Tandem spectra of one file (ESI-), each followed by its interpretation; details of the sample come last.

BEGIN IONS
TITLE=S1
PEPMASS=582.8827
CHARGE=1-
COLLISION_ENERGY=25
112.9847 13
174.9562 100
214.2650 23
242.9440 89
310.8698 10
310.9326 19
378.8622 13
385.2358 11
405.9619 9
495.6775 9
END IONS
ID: Reads as inorganic or metal-containing ion. It comes off at 5.6 min.

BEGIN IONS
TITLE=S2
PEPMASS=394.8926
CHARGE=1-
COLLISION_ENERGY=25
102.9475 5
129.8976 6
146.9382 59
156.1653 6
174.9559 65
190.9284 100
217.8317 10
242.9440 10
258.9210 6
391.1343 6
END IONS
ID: Reads as inorganic or metal-containing ion. It comes off at 5.6 min.

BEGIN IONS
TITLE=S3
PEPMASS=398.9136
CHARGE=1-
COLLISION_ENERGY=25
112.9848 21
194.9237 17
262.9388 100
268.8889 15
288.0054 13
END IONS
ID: Reads as inorganic or metal-containing ion. It comes off at 5.6 min.

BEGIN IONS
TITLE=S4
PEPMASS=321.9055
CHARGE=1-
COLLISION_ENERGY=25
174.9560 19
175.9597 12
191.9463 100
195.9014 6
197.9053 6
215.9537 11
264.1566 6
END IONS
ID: Reads as inorganic or metal-containing ion. It comes off at 5.6 min.

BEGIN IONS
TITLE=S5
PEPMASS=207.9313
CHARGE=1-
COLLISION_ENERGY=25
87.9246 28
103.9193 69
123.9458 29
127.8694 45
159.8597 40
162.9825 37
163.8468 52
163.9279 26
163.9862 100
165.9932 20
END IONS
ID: Reads as inorganic or metal-containing ion. The spectrum may be mixed. It comes off at 5.7 min.

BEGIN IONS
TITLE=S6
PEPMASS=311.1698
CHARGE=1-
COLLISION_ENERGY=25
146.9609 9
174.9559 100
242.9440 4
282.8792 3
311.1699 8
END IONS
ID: Ion formula probably C17H27O3S-. This spectrum alone may not be enough to confirm it. Much of the strong signal is not assigned to this ion. The spectrum may be mixed. It comes off at 5.7 min.

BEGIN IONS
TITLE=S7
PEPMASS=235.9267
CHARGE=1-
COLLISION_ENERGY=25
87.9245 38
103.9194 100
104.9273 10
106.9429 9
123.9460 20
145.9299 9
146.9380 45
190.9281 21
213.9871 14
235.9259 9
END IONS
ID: Reads as inorganic or metal-containing ion. It comes off at 5.7 min.

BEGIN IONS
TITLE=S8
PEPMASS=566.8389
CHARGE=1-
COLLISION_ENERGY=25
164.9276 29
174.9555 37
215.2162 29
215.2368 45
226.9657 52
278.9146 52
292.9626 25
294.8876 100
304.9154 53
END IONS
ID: Reads as inorganic or metal-containing ion. It comes off at 5.6 min.

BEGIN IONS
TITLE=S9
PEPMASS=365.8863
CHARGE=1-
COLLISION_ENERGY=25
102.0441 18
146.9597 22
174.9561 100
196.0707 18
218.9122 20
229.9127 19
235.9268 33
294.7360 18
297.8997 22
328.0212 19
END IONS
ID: Reads as inorganic or metal-containing ion. It comes off at 5.7 min.

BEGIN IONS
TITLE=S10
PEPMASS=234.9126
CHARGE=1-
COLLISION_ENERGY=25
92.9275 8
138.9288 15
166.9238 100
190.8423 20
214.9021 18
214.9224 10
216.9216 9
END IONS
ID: Reads as inorganic or metal-containing ion. It comes off at 5.7 min.

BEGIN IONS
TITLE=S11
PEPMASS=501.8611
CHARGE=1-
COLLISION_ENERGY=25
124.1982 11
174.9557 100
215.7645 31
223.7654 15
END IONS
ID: Reads as inorganic or metal-containing ion. A better scan would help confirm this. It comes off at 5.6 min.

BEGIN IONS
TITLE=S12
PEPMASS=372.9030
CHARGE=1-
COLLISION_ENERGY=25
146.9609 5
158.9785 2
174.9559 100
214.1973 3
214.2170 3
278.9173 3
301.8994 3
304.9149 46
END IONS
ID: Reads as inorganic or metal-containing ion. It comes off at 5.7 min.

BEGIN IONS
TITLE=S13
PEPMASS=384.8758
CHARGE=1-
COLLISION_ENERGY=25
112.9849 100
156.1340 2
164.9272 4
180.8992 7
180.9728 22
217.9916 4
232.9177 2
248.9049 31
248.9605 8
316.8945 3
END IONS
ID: Reads as inorganic or metal-containing ion. The spectrum may be mixed. It comes off at 5.7 min.

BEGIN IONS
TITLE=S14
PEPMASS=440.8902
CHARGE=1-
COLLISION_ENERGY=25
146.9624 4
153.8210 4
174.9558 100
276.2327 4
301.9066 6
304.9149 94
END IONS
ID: Reads as inorganic or metal-containing ion. It comes off at 5.6 min.

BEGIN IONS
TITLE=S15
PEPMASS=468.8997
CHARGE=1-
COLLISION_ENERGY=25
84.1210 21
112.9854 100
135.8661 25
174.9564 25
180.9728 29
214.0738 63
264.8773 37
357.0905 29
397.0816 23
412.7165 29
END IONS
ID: Reads as inorganic or metal-containing ion. It comes off at 5.7 min.

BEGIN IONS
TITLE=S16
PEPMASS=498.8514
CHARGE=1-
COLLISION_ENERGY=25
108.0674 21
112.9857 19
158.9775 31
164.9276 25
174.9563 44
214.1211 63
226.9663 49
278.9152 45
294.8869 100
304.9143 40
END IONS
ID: Reads as inorganic or metal-containing ion. It comes off at 5.6 min.

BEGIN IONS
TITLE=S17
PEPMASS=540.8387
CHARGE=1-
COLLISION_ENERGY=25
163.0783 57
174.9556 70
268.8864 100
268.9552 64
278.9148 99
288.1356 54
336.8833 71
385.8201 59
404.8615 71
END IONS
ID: Reads as inorganic or metal-containing ion. It comes off at 5.7 min.

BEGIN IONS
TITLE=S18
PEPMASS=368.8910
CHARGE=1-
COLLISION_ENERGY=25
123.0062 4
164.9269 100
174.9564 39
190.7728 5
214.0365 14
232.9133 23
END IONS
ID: Reads as inorganic or metal-containing ion. It comes off at 5.7 min.

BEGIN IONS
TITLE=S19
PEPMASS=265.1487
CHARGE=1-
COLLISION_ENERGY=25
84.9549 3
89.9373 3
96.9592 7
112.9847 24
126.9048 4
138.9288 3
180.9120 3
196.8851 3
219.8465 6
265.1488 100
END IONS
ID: Reads as inorganic or metal-containing ion. It comes off at 5.6 min.

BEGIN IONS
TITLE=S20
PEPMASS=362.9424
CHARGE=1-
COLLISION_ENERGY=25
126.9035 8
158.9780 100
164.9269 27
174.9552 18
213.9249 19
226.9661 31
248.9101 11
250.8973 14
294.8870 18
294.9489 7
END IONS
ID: Reads as inorganic or metal-containing ion. It comes off at 5.6 min.

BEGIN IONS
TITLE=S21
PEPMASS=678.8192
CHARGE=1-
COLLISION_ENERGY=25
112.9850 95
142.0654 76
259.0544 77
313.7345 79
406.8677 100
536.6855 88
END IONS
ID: Reads as inorganic or metal-containing ion. It comes off at 5.7 min.

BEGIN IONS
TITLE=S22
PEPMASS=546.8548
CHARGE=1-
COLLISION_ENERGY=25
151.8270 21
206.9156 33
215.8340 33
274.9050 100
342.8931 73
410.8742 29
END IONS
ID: Reads as inorganic or metal-containing ion. It comes off at 5.7 min.

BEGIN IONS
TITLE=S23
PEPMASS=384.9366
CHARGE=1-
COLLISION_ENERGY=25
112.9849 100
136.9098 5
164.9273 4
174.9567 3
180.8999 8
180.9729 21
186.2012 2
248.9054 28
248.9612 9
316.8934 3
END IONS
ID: Reads as inorganic or metal-containing ion. It comes off at 5.6 min.

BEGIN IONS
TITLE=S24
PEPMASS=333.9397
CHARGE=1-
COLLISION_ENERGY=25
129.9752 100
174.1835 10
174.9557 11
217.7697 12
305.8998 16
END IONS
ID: Reads as inorganic or metal-containing ion. It comes off at 5.7 min.

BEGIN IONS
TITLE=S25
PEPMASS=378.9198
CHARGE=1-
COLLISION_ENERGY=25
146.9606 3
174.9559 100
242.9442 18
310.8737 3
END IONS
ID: Reads as inorganic or metal-containing ion. It comes off at 5.7 min.

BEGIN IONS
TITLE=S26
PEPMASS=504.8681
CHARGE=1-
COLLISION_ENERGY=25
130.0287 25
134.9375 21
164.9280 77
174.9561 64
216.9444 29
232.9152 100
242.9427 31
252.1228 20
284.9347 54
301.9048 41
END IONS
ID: Reads as inorganic or metal-containing ion. It comes off at 5.6 min.

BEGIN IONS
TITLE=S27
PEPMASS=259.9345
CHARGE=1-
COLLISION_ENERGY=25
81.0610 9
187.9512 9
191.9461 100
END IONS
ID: Reads as inorganic or metal-containing ion. A better scan would help confirm this. It comes off at 5.6 min.

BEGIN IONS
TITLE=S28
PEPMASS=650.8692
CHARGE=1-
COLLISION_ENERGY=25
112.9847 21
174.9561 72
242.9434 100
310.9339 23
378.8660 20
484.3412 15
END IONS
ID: Reads as inorganic or metal-containing ion. It comes off at 5.6 min.

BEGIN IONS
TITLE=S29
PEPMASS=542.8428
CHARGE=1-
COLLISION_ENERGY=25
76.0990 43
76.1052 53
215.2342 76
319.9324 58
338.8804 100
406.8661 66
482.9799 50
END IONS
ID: Reads as inorganic or metal-containing ion. A better scan would help confirm this. It comes off at 5.7 min.

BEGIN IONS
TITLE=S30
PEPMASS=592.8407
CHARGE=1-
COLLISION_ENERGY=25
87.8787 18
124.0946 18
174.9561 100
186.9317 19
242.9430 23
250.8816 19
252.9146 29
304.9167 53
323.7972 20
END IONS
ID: Reads as inorganic or metal-containing ion. It comes off at 5.7 min.

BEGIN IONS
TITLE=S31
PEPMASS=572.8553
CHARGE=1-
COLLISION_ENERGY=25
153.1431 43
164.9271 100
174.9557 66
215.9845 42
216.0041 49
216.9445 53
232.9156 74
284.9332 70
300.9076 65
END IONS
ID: Reads as inorganic or metal-containing ion. It comes off at 5.6 min.

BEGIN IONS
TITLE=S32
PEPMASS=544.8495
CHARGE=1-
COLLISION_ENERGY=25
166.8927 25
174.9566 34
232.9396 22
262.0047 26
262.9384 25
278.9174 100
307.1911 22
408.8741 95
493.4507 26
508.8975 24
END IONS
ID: Reads as inorganic or metal-containing ion. It comes off at 5.7 min.

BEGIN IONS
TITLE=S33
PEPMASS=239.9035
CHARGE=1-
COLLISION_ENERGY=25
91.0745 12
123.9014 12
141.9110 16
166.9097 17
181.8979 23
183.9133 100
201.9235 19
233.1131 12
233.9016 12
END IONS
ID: Reads as inorganic or metal-containing ion. It comes off at 5.6 min.

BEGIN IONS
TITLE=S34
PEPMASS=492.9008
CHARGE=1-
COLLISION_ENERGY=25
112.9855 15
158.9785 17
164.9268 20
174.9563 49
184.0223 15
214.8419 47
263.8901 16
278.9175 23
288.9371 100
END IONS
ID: Reads as inorganic or metal-containing ion. It comes off at 5.6 min.

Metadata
Species: Homo sapiens
Instrument: ABI Sciex 6600 TripleTOF
Strain: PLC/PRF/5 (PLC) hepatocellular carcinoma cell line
Genotype: wild type
Material: Cultured cells
This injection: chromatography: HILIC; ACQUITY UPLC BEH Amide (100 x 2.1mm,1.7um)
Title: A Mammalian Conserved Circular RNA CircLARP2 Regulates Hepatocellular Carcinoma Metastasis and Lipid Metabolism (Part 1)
